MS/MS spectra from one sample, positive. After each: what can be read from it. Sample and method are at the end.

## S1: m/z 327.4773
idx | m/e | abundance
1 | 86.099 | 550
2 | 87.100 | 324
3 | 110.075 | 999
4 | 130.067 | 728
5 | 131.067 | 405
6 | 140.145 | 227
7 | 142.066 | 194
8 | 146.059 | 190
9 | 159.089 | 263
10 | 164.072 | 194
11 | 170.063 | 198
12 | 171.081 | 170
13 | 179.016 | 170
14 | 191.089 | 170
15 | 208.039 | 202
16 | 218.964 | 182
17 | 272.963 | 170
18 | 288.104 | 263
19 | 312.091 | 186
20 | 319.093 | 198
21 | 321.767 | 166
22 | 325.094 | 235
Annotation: No annotation. Retention time: 167 s.

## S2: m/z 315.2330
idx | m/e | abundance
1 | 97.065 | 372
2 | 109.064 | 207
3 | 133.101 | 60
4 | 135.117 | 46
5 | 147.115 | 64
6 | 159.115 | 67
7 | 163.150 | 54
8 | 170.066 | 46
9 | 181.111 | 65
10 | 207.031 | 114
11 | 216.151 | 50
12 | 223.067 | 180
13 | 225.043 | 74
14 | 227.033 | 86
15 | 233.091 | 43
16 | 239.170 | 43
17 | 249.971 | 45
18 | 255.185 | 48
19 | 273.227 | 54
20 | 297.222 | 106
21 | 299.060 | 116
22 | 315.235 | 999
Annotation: Ion formula C21H31O2+; adduct and structure open. Retention time: 400 s.

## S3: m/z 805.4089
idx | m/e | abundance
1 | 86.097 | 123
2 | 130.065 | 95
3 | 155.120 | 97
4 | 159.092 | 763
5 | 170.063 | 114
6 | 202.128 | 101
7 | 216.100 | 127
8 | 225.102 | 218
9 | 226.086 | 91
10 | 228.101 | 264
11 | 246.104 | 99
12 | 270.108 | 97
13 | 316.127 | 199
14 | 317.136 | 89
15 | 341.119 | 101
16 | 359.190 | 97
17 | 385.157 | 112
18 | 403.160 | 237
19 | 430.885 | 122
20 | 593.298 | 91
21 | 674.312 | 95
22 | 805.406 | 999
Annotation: By mass alone: 159.092 C10H11N2+, 130.065 C9H8N+, 86.097 C5H12N+. Often a marker: 159.092 (tryptophan immonium), 86.097 (leucine or isoleucine immonium); isomers are possible. Retention time: 190 s.

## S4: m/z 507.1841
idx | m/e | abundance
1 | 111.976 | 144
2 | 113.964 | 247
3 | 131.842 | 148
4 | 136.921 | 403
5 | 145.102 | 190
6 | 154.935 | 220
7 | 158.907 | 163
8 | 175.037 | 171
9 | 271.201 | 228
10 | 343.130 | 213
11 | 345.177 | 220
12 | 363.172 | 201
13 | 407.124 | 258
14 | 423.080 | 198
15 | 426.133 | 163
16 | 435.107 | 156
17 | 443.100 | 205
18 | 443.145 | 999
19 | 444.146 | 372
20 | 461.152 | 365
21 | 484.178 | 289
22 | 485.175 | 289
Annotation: By mass alone: 145.102 C11H13+. Retention time: 262 s.

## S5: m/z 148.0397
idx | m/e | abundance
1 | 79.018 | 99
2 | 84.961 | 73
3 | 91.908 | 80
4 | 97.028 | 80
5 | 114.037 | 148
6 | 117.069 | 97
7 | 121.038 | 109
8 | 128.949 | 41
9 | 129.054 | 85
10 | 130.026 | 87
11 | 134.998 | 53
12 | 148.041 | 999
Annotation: Tentative composition C8H6NO2+. Retention time: 116 s.

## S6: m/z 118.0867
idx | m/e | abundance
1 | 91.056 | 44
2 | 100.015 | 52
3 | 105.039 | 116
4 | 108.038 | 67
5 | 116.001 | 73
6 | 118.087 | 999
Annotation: Ion formula C5H12NO2+; adduct and structure open. Retention time: 267 s.

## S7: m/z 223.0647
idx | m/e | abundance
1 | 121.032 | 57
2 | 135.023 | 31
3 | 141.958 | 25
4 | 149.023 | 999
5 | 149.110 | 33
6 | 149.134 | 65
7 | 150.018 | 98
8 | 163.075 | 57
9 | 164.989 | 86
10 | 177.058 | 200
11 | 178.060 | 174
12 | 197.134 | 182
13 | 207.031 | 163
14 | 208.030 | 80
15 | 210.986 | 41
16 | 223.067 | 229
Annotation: Likely calcium adduct ion: CaC10H15O3+. Retention time: 401 s.

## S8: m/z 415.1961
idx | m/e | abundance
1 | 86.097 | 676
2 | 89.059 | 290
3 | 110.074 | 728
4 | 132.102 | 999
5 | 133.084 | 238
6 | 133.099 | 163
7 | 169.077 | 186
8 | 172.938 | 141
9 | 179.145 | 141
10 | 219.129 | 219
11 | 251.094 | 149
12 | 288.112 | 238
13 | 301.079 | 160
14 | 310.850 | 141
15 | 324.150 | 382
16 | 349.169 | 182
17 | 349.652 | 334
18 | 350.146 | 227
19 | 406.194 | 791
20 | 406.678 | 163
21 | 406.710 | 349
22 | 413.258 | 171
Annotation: By mass alone: 89.059 C4H9O2+, 86.097 C5H12N+. Often a marker: 89.059 (polyethylene glycol unit), 86.097 (leucine or isoleucine immonium); isomers are possible. Retention time: 126 s.

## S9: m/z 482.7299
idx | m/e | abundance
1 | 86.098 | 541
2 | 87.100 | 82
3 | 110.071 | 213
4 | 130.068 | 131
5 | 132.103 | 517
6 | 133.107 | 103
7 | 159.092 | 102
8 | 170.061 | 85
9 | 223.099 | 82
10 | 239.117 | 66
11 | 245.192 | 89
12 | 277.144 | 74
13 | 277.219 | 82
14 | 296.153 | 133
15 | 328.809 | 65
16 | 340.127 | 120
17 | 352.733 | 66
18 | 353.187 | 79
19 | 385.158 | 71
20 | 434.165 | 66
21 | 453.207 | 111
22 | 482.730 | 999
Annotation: By mass alone: 159.092 C10H11N2+, 132.103 C6H14NO2+, 110.071 C5H8N3+. Often a marker: 159.092 (tryptophan immonium), 110.071 (histidine immonium); isomers are possible. Retention time: 167 s.

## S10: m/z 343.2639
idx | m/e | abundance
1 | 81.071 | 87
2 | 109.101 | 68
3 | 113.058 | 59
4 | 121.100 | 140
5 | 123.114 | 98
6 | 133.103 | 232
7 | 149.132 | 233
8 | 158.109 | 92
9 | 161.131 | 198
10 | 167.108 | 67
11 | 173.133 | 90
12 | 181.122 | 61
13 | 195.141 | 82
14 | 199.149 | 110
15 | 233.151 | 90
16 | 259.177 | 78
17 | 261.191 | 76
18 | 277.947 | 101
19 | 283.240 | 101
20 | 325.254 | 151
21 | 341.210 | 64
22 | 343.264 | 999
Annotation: Ion formula C23H35O2+; adduct and structure open. Retention time: 345 s.

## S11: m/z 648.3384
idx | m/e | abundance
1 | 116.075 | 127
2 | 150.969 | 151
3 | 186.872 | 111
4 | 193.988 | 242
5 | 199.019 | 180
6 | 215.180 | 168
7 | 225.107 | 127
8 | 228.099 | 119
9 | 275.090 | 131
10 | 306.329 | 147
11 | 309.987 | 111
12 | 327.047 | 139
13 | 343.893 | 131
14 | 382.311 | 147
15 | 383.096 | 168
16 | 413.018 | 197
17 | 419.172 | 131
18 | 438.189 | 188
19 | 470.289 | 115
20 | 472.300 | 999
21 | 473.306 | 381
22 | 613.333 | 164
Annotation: Ion C32H51NNaO11+, likely [M+Na]+ of C32H51NO11; structure open. This scan alone may not settle the call. Retention time: 293 s.
Candidates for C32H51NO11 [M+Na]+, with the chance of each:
- CC(CCC(=O)NCC(=O)O)C1CCC2C3CCC4CC(OC5OC(C(=O)O)C(O)C(O)C5O)CCC4(C)C3CC(O)C12C (in silico) (0.06)
- Glycochenodeoxycholic acid 3-glucuronide, CC(CCC(=O)NCC(=O)O)C1CCC2C3C(O)CC4CC(OC5OC(C(=O)O)C(O)C(O)C5O)CCC4(C)C3CCC12C (0.04)
- not listed (0.90)
Peak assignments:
- 215.180 = C16H23+
- 228.099 = C12H15NNaO2+
- 275.090 = C13H16NaO5+
- 383.096 = C15H20NaO10+
- 419.172 = C22H27O8+

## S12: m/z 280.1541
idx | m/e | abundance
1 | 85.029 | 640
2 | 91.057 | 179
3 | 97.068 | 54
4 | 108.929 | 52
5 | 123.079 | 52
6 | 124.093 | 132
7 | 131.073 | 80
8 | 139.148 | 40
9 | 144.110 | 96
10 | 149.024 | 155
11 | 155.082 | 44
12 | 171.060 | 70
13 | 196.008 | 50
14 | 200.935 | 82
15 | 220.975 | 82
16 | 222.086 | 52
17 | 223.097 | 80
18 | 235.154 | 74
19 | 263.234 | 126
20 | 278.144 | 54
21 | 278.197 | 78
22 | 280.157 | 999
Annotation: Tentative composition C15H22NO4+. This scan alone may not settle the call. Retention time: 116 s.
Peak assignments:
- 85.029 = C4H5O2+ (C11H17NO2 lost)
- 131.073 = C9H9N+•
- 139.148 = C10H19+ (C5H3NO4 lost)
- 149.024 = C8H5O3+ (C7H17NO lost)
- 223.097 = C12H15O4+ (C3H7N lost)
- 280.157 = C15H22NO4+ (precursor)

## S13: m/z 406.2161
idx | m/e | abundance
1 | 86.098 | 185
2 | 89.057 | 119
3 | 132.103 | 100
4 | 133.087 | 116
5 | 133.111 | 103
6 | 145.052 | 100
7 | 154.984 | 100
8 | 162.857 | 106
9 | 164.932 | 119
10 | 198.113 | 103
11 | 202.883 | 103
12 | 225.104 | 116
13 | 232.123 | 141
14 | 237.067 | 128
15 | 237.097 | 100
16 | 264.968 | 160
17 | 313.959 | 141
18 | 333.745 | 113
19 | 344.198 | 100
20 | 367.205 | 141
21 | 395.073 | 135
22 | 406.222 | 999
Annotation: By mass alone: 133.087 C6H13O3+, 132.103 C6H14NO2+, 86.098 C5H12N+. Often a marker: 133.087 (polyethylene glycol unit), 86.098 (leucine or isoleucine immonium); isomers are possible. Retention time: 190 s.

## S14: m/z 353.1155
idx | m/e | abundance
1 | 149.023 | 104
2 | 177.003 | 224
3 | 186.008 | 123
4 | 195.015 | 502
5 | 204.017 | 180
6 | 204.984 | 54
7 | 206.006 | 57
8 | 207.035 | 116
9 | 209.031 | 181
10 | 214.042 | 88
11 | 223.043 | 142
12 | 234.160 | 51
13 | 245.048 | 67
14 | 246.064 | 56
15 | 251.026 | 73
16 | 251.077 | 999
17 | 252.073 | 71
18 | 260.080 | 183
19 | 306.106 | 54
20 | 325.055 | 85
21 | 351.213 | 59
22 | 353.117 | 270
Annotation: Likely calcium adduct ion: CaC16H22N2O3Na+. Retention time: 315 s.

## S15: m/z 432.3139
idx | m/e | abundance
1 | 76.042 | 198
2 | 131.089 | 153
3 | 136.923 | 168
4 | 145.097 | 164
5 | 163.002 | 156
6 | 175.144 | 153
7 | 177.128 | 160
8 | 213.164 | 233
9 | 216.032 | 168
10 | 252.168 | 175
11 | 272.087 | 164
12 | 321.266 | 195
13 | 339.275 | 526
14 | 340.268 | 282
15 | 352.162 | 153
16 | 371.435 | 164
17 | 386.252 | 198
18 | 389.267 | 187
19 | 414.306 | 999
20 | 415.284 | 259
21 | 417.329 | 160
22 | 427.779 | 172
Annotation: Tentative composition C26H42NO4+. This scan alone may not settle the call. Some main peaks are unassigned, so the spectrum may be mixed. Retention time: 245 s.

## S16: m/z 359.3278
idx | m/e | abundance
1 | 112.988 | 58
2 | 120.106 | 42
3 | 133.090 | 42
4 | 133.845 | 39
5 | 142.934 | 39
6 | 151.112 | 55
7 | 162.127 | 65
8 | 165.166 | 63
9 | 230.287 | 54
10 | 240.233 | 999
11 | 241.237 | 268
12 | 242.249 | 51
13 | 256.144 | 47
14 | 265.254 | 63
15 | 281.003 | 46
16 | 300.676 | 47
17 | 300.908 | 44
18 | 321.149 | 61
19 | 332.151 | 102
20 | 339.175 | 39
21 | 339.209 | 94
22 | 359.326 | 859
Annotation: Candidate ion formulas, none certain: C20H43N2O3+, score 0.12. Retention time: 306 s.

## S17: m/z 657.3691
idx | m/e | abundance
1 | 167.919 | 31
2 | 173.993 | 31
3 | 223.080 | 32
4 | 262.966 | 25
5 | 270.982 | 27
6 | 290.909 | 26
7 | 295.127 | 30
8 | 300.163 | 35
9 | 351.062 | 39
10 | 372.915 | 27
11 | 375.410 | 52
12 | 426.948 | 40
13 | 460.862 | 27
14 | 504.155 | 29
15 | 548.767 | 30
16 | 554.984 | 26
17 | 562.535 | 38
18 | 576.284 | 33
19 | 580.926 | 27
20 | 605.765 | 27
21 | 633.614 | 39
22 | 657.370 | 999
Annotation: Tentative composition C28H58NaO15+. Another ion of the same compound would help confirm this. Retention time: 171 s.

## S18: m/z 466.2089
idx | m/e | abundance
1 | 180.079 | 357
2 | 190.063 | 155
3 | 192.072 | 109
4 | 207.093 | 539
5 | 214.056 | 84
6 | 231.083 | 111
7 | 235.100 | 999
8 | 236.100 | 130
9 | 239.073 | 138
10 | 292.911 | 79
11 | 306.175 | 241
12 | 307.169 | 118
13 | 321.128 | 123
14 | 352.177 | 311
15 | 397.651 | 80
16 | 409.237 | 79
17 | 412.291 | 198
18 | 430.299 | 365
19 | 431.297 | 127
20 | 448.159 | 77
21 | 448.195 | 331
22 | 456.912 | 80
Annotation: Ion C24H28N5O5+, likely [M+H]+ of C24H27N5O5; structure open. This scan alone may not settle the call. Retention time: 252 s.
Candidates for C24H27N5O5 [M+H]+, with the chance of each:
- CC(C)C(C(=O)O)N(Cc1ccc(-c2ccccc2-c2nn[nH]n2)cc1)C(=O)CCCC(=O)O (in silico) (0.18)
- not listed (0.82)
Peak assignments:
- 180.079 = C10H12O3+•
- 190.063 = C11H10O3+•
- 207.093 = C14H11N2+
- 236.100 = C6H14N5O5+
- 306.175 = C20H22N2O+•
- 321.128 = C22H15N3+•
- 352.177 = C19H22N5O2+ (C5H6O3 lost)

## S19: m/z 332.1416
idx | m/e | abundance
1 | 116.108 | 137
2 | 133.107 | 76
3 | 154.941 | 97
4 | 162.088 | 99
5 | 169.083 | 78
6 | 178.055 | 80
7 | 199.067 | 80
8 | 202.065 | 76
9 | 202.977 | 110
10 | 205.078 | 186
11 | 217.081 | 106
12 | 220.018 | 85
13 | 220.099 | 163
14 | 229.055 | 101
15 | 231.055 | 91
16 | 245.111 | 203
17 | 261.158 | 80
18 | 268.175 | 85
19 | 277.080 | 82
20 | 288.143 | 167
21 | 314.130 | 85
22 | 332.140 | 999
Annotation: Ion C17H19FN3O3+, likely [M+H]+ of C17H18FN3O3; structure open. Retention time: 128 s.

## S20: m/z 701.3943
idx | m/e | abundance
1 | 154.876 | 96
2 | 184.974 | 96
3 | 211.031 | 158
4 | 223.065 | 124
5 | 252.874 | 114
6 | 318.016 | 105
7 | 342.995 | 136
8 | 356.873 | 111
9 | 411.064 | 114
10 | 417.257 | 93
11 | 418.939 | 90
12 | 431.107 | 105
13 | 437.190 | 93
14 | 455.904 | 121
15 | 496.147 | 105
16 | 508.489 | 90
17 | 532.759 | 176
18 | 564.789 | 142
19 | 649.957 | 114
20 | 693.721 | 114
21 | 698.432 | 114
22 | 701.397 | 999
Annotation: Tentative composition C30H62NaO16+. Another ion of the same compound would help confirm this. Some main peaks are unassigned, so the spectrum may be mixed. Retention time: 178 s.

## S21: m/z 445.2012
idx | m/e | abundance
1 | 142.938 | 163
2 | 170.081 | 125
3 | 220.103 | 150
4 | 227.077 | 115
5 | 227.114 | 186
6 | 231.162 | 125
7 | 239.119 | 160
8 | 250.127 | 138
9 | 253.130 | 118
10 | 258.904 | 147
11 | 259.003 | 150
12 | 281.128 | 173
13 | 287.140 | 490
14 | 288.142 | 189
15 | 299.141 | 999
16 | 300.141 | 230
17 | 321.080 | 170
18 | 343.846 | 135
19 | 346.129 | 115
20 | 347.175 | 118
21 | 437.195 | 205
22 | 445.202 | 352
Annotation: Unknown. Retention time: 307 s.

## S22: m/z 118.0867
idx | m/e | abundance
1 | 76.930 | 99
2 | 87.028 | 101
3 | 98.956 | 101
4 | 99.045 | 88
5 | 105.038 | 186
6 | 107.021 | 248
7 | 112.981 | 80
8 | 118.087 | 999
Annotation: Tentative composition C5H12NO2+. Retention time: 152 s.

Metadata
Organism: Homo sapiens
MS platform: maXis 4G
Study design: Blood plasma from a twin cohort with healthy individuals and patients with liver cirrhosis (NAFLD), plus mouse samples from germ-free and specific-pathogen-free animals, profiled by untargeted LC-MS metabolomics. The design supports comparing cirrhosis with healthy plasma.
Preparation in this study: Plasma extracted with the blood plasma SOP; analysed by untargeted LC-MS/MS on a maXis 4G QTOF.
Clinical group: liver cirrhosis
Material: blood plasma
Project: Nobel twin study blood plasma
Tags: blood, serum, twins, NAFLD, Cirrhosis
